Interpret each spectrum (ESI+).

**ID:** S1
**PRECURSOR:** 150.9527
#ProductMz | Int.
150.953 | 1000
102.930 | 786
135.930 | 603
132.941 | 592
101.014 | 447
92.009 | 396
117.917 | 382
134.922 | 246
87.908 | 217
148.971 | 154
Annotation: Likely iron adduct ion: FeC2H7O2S+. (p = 0.96). Eluted at 191 s.

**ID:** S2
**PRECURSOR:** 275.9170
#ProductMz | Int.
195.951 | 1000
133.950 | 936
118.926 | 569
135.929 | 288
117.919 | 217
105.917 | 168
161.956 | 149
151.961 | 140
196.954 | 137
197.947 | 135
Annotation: Likely inorganic or metal-containing ion. (p = 0.80). Eluted at 208 s.

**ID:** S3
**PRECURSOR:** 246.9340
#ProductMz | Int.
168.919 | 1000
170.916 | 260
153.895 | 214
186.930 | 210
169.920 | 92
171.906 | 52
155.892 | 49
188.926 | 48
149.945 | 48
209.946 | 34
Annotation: Likely inorganic or metal-containing ion. (p = 0.80). Eluted at 213 s.

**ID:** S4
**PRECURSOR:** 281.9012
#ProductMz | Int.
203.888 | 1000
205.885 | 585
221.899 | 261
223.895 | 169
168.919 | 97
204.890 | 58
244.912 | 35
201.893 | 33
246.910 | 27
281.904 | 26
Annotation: Likely inorganic or metal-containing ion. (p = 0.80). Eluted at 264 s.

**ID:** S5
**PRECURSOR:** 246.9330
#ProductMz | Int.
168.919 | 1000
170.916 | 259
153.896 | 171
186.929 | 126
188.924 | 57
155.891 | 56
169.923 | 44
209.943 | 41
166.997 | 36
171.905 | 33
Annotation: Likely inorganic or metal-containing ion. (p = 0.80). Eluted at 265 s.

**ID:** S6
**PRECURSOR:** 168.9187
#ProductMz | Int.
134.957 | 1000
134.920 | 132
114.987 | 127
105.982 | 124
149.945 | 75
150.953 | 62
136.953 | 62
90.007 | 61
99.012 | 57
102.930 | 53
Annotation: Likely inorganic or metal-containing ion. (p = 0.80). Eluted at 267 s.

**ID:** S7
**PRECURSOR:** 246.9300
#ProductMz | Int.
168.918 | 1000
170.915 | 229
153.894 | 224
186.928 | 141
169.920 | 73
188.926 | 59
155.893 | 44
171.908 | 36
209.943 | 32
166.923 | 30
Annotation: Likely inorganic or metal-containing ion. (p = 0.80). Eluted at 278 s.

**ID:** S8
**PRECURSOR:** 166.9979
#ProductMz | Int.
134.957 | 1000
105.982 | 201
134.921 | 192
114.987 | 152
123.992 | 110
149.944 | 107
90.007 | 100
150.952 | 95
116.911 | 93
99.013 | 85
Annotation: Likely inorganic or metal-containing ion. (p = 0.80). Eluted at 323 s.

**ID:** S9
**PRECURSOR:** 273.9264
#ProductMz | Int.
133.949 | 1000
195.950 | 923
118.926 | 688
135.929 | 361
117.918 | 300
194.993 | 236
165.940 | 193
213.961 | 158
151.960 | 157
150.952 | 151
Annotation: Likely inorganic or metal-containing ion. (p = 0.80). Eluted at 330 s.

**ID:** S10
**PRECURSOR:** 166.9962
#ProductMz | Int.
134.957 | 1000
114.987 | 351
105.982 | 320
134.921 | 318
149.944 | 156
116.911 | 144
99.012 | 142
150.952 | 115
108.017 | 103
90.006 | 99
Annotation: Likely inorganic or metal-containing ion. (p = 0.80). Eluted at 348 s.

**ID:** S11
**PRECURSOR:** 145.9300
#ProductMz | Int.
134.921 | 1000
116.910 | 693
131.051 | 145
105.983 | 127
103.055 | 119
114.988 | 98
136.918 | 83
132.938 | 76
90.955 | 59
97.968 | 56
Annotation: Likely inorganic or metal-containing ion. (p = 0.80). Eluted at 362 s.

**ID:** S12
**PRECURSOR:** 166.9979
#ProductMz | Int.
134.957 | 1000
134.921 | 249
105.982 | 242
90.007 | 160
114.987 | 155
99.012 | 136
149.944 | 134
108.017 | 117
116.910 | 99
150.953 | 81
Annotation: Likely inorganic or metal-containing ion. (p = 0.80). Eluted at 375 s.

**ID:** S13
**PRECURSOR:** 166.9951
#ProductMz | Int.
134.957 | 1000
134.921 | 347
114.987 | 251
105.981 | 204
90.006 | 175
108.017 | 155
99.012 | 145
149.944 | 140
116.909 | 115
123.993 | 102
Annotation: Likely inorganic or metal-containing ion. (p = 0.80). Eluted at 447 s.

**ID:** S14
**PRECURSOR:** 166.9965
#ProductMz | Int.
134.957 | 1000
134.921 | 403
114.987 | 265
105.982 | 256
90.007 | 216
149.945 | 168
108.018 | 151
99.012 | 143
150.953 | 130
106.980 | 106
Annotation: Likely inorganic or metal-containing ion. (p = 0.80). Eluted at 471 s.

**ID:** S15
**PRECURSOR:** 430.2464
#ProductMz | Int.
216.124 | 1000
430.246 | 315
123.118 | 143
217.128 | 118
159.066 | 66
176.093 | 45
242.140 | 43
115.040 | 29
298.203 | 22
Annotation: Likely COC(=O)CCC(=O)OCCN1C(C)(C)CC(OC(=O)CCC(=O)OC)CC1(C)C (C21H35NO8, [M+H]+). Class: Carboxylic acids and derivatives. (p = 0.77). Eluted at 477 s.
Candidates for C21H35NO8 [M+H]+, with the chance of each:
COC(=O)CCC(=O)OCCN1C(C)(C)CC(OC(=O)CCC(=O)OC)CC1(C)C (77%)
other (23%)
Peaks:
430.246: precursor
242.140: C12H20NO4+
216.124: C10H18NO4+
176.093: C7H14NO4+
159.066: C7H11O4+ from *CCOC(=O)CCC(=O)OC
123.118: C9H15+

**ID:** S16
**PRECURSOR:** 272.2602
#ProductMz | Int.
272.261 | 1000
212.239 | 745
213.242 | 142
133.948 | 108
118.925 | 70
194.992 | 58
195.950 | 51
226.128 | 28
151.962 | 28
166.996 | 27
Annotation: Ion formula probably C16H34NO2+. (p = 0.86). Eluted at 794 s.
Peaks:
272.261: precursor
212.239: C14H30N+ (C2H4O2 lost)

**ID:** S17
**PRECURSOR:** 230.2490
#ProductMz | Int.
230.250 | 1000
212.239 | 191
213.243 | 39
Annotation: Ion C14H32NO+, likely [M+H]+ of C14H31NO; structure open. (p = 0.97). Eluted at 813 s.
Peaks:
230.250: precursor
212.239: C14H30N+ (H2O lost)

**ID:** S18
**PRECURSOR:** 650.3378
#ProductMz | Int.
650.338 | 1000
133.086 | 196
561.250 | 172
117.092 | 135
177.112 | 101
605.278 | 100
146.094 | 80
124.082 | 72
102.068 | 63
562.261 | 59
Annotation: Losses from the precursor: C2H7N to 605.278. Formula: undetermined. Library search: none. Eluted at 982 s.

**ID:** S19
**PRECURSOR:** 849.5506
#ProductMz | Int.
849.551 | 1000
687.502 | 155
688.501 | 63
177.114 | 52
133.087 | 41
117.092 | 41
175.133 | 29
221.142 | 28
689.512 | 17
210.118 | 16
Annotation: Losses from the precursor: C6H10O5 to 687.502. Formula: undetermined. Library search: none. Eluted at 1007 s.

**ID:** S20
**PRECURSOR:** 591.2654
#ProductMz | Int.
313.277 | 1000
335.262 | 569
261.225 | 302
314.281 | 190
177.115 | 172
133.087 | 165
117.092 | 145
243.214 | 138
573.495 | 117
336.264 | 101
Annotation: Formula candidates: C25H44NaO14+, score 0.20; C22H43N2O16+, score 0.09. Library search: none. Eluted at 1046 s.

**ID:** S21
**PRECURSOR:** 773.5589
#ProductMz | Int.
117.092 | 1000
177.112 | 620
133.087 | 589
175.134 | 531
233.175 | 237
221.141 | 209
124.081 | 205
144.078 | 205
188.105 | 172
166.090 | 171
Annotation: Ion formula probably C39H81O14+. This scan alone may not settle the call. (p = 0.71). Eluted at 1098 s.
Peaks:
117.092: C6H13O2+

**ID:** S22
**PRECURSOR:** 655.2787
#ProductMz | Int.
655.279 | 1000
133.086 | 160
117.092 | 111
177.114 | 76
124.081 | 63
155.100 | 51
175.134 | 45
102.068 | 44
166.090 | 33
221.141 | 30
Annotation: Formula: undetermined. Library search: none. Eluted at 1101 s.

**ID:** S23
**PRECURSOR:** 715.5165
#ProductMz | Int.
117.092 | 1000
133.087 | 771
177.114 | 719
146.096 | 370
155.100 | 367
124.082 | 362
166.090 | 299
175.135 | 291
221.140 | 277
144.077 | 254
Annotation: Ion formula probably C36H75O13+. (p = 0.58). Eluted at 1103 s.
Peaks:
117.092: C6H13O2+

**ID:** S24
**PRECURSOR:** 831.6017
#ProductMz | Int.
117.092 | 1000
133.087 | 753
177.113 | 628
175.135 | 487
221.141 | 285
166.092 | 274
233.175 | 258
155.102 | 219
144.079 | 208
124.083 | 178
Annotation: Ion formula probably C42H87O15+. This scan alone may not settle the call. (p = 0.64). Eluted at 1105 s.
Candidates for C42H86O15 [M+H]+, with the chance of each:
CC(O)COC(C)COC(C)COC(C)COC(C)COC(C)COC(C)COC(C)COC(C)COC(C)COC(C)COC(C)COC(C)COC(C)CO (10%)
other (90%)
Peaks:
117.092: C6H13O2+

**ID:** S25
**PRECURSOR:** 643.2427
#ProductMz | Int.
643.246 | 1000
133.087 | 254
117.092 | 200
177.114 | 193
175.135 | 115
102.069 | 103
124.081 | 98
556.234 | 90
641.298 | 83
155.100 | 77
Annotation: Formula: undetermined. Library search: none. Eluted at 1121 s.

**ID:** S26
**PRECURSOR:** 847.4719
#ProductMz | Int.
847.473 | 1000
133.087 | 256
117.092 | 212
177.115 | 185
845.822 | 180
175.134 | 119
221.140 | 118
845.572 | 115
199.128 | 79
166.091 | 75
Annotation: Formula: undetermined. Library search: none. Eluted at 1122 s.

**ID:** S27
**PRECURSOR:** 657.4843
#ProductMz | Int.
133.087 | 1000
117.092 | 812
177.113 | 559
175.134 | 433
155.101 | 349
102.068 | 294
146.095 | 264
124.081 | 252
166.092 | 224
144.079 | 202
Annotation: Formula: undetermined. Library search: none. Eluted at 1129 s.

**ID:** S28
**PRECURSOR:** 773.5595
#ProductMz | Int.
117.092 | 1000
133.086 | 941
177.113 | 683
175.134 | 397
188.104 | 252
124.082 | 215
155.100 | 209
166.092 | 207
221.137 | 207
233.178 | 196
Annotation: Ion formula probably C39H81O14+. This scan alone may not settle the call. (p = 0.72). Eluted at 1133 s.
Peaks:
117.092: C6H13O2+

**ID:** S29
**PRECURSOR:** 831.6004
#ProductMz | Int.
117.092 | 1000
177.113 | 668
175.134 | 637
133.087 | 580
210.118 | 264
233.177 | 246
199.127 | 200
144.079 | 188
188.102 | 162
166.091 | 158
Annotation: Ion formula probably C42H87O15+. This scan alone may not settle the call. (p = 0.66). Eluted at 1135 s.
Candidates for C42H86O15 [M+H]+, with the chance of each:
CC(O)COC(C)COC(C)COC(C)COC(C)COC(C)COC(C)COC(C)COC(C)COC(C)COC(C)COC(C)COC(C)COC(C)CO (11%)
other (89%)
Peaks:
117.092: C6H13O2+

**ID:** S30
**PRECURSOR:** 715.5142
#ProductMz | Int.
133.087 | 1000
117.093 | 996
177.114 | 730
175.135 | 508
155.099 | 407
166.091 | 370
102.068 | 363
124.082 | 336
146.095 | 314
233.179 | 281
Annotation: Formula: undetermined. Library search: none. Eluted at 1136 s.

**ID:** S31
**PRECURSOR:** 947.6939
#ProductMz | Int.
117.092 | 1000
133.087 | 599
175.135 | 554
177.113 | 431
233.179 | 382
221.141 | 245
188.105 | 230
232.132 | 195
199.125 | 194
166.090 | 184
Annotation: Formula: undetermined. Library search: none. Eluted at 1149 s.

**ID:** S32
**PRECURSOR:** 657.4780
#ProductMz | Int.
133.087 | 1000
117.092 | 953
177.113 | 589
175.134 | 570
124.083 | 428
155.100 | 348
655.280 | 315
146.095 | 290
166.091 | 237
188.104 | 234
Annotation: Ion formula probably C33H69O12+. This spectrum alone may not be enough to confirm it. (p = 0.65). Eluted at 1155 s.
Candidates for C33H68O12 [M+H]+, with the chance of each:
PPG (11), CC(O)COC(C)COC(C)COC(C)COC(C)COC(C)COC(C)COC(C)COC(C)COC(C)COC(C)CO (51%)
other (49%)
Peaks:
117.092: C6H13O2+

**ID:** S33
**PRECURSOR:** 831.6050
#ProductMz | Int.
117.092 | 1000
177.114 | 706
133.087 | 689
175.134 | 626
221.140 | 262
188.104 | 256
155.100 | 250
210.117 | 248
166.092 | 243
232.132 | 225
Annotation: Ion formula probably C42H87O15+. This scan alone may not settle the call. (p = 0.73). Eluted at 1167 s.
Candidates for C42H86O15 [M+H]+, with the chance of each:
CC(O)COC(C)COC(C)COC(C)COC(C)COC(C)COC(C)COC(C)COC(C)COC(C)COC(C)COC(C)COC(C)COC(C)CO (11%)
other (89%)
Peaks:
117.092: C6H13O2+

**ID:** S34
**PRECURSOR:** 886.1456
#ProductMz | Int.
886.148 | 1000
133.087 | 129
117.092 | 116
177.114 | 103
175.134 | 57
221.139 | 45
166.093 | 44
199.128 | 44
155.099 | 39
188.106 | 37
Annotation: Formula: undetermined. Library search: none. Eluted at 1169 s.

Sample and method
Organism or sample type: Nostoc calcicola
Mass spectrometer: impact
Sample metadata: fraction: BB7
Dataset: Fractionation of strain 142 and 5
